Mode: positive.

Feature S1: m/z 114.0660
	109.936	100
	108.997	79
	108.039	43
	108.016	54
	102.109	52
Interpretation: Tentative composition C4H8N3O+. Some main peaks are unassigned, so the spectrum may be mixed. The spectrum may be mixed. Eluted at 12.5 min. Collision energy 15.

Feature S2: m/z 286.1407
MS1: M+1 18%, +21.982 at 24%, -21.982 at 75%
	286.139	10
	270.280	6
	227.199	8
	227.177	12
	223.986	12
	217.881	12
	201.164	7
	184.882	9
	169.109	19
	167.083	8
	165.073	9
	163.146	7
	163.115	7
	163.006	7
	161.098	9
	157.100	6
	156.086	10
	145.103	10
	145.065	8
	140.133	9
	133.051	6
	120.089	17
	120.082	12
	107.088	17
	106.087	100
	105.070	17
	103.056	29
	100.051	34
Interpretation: Low-mass fragments fit 106.087 C4H12NO2+, 105.070 C8H9+, 103.056 C8H7+. Tentative formulas, best first: C10H25NO6P+ (score 0.20, explains 53%). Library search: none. Eluted at 7.5 min. Collision energy 15.

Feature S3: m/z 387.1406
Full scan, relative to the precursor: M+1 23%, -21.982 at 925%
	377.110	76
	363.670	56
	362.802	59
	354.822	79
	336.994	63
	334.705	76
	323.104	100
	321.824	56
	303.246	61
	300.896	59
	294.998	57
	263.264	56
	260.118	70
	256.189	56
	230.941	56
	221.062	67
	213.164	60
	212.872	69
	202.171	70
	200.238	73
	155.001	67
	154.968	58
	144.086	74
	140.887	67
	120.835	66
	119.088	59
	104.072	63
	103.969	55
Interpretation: Tentative composition C19H24NaO7+. This ion alone may not settle the call. Some main peaks are unassigned, so the spectrum may be mixed. Eluted at 7.4 min. Collision energy 15.

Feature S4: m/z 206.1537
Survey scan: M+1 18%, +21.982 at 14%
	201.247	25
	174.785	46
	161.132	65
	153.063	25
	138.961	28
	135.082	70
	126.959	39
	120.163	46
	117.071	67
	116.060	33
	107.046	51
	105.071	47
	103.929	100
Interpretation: Tentative composition C13H20NO+. Some main peaks are unassigned, so the spectrum may be mixed. Eluted at 7.6 min. Collision energy 15.

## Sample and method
Instrument: Waters SYNAPT G2-S
